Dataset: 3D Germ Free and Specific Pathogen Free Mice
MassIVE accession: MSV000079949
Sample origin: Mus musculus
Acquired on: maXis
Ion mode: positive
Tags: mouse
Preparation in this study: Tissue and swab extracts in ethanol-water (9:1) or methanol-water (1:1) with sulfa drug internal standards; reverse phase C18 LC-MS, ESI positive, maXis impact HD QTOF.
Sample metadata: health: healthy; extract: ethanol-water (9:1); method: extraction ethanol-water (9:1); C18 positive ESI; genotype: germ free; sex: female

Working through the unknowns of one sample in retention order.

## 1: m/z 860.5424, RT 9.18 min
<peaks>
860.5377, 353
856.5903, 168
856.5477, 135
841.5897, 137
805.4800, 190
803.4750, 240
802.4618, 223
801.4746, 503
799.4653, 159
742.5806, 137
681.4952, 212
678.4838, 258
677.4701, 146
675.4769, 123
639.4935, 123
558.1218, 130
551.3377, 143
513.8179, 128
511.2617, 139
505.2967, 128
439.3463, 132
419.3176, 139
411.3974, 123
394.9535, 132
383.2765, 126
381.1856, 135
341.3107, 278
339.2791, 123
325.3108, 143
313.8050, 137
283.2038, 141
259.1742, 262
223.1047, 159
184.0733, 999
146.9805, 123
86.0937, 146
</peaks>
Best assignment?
Tentatively the lipid PC 40:9;O2 (C48H78NO10P, [M+H]+). Confidence 0.58.
Assigned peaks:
146.9805 = C3HNO6+•
184.0733 = C5H15NO4P+
283.2038 = C13H32O4P+
325.3108 = C21H41O2+
381.1856 = C27H25O2+
411.3974 = C30H51+
505.2967 = C32H41O5+
511.2617 = C30H40O5P+
677.4701 = C43H66O4P+
801.4746 = C45H70O10P+ (loss of C3H9N)
802.4618 = C44H69NO10P+ (loss of C4H10)
803.4750 = C44H70NO10P+•
860.5377 = C48H79NO10P+ (precursor)

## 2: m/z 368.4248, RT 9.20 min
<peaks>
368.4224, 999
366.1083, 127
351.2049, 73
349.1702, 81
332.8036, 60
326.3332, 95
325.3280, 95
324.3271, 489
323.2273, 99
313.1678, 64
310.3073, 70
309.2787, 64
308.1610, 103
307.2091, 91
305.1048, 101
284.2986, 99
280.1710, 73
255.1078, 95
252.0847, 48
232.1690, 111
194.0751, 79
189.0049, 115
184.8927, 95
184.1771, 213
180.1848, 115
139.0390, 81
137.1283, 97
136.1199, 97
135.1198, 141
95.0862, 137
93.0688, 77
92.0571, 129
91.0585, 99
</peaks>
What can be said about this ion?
Best ion formula, uncertain: C25H54N+. Much of the strong signal is not assigned to this ion.

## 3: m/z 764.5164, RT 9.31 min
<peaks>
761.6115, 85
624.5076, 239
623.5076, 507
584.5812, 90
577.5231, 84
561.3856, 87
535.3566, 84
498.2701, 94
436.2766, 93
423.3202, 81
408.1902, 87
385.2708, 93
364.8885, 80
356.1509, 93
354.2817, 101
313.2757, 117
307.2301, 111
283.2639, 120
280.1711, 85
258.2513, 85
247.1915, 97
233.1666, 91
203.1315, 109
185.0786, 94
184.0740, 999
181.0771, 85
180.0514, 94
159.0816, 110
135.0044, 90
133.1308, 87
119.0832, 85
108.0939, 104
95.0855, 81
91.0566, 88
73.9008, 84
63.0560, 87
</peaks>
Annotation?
Best ion formula, uncertain: C43H75NO8P+. This scan alone may not settle the call. Confidence 0.89.
Assigned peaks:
95.0855 = C7H11+
184.0740 = C5H15NO4P+
203.1315 = C13H17NO+•
247.1915 = C13H27O4+
280.1711 = C19H22NO+
283.2639 = C18H35O2+
307.2301 = C22H29N+•
356.1509 = C20H22NO5+
385.2708 = C18H42O6P+
535.3566 = C31H52O5P+
623.5076 = C37H70NO4P+•

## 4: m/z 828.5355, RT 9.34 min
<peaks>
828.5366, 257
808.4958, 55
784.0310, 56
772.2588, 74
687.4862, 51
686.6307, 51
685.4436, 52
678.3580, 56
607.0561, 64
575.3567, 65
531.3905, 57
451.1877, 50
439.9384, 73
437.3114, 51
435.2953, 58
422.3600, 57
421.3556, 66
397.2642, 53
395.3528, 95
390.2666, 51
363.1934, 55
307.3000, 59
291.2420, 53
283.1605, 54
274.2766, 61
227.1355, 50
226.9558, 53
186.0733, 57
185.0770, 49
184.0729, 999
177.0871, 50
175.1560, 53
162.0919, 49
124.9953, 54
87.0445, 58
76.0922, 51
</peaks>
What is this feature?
Best ion formula, uncertain: C44H79NO11P+. Class: Glycerophospholipids. Confidence 0.67.
Assigned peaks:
87.0445 = C4H7O2+
162.0919 = C10H12NO+
184.0729 = C5H15NO4P+
307.3000 = C21H39O+
395.3528 = C25H47O3+
435.2953 = C22H43O8+
437.3114 = C22H45O8+
531.3905 = C29H55O8+
685.4436 = C37H66O9P+
687.4862 = C41H67O8+
828.5366 = C44H79NO11P+ (precursor)
Possible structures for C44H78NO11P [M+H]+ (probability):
CCCCCC=CCC1C(=CC2OC2CCCC(=O)OC(COC(=O)CCCCCCCCCCCCCCC)COP(=O)([O-])OCC[N+](C)(C)C)C(=O)CC1O 30%
CCC=CCC(O)C=CC1C2CC(OO2)C1CC=CCCCC(=O)OC(COC(=O)CCCCCCCCCCCCCCC)COP(=O)([O-])OCC[N+](C)(C)C 4%
not listed 66%

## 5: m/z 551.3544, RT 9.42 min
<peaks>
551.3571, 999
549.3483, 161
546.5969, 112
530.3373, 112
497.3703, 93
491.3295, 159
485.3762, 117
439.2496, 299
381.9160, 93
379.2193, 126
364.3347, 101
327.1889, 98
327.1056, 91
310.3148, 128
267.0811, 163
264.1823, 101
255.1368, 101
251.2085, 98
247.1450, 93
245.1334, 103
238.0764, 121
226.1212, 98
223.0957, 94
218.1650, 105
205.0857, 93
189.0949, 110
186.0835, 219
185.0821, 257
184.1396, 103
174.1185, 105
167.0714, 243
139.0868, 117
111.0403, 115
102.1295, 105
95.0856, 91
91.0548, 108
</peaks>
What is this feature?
Best ion formula, uncertain: C29H52NaO8+. This scan alone may not settle the call.

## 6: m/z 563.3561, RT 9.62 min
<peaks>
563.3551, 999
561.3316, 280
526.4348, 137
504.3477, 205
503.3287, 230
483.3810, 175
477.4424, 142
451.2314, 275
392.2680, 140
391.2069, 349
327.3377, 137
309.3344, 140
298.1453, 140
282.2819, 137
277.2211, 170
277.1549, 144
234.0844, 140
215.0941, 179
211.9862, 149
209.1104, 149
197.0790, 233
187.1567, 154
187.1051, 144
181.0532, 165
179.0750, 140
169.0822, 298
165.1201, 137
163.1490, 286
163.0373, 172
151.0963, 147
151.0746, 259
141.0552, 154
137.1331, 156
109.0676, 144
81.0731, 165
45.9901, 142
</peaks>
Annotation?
Best ion formula, uncertain: C30H52NaO8+. This scan alone may not settle the call.

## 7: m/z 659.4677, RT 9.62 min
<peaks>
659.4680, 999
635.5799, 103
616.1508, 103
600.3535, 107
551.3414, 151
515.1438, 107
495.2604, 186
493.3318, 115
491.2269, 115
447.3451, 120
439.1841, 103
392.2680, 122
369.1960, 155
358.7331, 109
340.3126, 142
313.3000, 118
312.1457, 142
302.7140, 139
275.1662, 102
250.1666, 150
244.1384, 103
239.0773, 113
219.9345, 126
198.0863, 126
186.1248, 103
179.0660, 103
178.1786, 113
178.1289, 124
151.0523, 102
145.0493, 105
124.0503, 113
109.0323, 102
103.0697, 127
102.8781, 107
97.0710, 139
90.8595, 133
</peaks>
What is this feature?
Best ion formula, uncertain: C34H68NaO10+. Another ion of the same compound would help confirm this. Much of the strong signal is not assigned to this ion.

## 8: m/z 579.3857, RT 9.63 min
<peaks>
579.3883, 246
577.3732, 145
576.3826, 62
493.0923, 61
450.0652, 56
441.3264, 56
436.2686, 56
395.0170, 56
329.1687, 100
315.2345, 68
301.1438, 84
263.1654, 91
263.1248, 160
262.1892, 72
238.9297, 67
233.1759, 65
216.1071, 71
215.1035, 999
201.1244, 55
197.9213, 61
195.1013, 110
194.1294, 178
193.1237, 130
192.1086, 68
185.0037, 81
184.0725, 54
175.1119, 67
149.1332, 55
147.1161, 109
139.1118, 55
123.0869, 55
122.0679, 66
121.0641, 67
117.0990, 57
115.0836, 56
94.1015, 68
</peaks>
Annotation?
By mass alone: 149.1332 C11H17+, 147.1161 C11H15+.

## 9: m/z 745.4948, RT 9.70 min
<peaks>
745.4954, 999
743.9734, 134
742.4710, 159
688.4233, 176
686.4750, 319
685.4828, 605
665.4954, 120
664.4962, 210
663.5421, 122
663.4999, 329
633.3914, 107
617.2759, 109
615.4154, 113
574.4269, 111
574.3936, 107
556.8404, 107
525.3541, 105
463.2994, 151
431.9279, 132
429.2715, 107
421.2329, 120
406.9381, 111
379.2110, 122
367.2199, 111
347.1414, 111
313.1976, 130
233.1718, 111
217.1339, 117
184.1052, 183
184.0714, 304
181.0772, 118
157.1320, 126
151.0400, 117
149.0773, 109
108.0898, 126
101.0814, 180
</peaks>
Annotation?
By mass alone: 101.0814 C3H9N4+.

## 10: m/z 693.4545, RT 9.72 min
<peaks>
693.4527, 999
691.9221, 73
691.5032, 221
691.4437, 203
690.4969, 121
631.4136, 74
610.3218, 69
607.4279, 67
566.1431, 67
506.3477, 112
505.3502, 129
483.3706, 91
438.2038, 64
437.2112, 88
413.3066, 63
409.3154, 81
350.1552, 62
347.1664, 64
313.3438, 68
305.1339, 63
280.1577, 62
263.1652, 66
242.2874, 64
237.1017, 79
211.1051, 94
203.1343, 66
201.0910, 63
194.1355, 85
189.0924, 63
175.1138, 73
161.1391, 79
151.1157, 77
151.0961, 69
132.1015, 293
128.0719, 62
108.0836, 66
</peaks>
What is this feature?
By mass alone: 161.1391 C6H17N4O+.

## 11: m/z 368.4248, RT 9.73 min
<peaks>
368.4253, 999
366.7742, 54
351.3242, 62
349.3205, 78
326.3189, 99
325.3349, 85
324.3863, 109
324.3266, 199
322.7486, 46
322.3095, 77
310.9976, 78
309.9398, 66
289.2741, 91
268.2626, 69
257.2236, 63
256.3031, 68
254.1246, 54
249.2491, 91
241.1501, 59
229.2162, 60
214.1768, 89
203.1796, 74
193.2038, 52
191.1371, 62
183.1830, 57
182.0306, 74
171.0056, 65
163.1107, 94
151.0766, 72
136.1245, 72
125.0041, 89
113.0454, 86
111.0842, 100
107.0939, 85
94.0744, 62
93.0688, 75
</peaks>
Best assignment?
Best ion formula, uncertain: C25H54N+.

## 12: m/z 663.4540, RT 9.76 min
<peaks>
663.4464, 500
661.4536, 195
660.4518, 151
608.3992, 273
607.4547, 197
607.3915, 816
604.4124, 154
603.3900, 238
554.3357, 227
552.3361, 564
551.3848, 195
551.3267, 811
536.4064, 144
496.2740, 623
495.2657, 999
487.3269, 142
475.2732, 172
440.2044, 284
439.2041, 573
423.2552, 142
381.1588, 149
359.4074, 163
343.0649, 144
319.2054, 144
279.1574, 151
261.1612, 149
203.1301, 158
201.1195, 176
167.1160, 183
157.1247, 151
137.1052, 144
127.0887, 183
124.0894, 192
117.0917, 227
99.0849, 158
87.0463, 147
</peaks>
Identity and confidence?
Mass differences fit C4H8 to 607.3915. By mass alone: 117.0917 C6H13O2+. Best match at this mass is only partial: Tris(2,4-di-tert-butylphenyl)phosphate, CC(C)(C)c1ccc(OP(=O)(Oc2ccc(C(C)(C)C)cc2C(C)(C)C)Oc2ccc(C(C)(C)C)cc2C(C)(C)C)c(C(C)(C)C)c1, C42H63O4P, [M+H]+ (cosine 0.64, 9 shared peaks).

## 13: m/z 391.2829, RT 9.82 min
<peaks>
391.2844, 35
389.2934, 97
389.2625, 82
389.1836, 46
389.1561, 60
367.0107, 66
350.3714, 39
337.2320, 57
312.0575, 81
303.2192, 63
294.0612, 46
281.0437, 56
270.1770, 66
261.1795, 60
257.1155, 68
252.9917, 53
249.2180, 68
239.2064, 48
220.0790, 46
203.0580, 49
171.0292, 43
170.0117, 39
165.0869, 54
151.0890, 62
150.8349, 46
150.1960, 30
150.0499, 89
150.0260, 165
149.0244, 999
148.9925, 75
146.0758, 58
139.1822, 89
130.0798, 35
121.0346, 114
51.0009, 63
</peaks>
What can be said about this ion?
Best ion formula, uncertain: C24H39O4+.

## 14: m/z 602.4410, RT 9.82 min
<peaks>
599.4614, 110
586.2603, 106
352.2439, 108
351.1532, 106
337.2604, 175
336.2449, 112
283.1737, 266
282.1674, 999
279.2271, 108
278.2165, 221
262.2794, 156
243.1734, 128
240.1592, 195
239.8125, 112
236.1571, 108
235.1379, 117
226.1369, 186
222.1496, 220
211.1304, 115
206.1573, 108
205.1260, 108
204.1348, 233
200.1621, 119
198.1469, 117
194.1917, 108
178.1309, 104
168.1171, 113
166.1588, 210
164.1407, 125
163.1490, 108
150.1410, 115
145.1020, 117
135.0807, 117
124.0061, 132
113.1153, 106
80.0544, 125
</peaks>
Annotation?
By mass alone: 166.1588 C11H20N+, 163.1490 C12H19+, 145.1020 C11H13+, 135.0807 C9H11O+.

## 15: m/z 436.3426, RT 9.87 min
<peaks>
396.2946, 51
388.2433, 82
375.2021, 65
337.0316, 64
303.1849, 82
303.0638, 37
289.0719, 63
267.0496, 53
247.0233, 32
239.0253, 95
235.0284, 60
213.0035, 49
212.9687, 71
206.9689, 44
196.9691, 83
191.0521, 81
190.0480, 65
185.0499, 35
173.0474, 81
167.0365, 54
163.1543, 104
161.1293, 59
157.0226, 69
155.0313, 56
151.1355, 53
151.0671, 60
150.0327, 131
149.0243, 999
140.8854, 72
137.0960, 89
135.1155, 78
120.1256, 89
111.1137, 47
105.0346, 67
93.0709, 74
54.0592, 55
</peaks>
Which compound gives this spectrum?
Best ion formula, uncertain: C26H46NO4+. Class: Benzene and substituted derivatives. Confidence 0.61.
Assigned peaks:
137.0960 = C9H13O+
149.0243 = C8H5O3+

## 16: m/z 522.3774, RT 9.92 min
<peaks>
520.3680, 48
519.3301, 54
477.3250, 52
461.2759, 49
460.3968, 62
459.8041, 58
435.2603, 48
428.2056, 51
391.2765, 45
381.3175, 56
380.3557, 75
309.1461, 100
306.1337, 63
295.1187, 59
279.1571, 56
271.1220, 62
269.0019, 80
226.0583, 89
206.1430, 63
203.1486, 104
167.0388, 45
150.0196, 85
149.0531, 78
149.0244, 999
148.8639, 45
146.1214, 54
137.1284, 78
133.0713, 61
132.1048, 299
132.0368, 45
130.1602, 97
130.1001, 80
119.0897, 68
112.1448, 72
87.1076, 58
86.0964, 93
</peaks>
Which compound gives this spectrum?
Best ion formula, uncertain: C30H52NO6+.
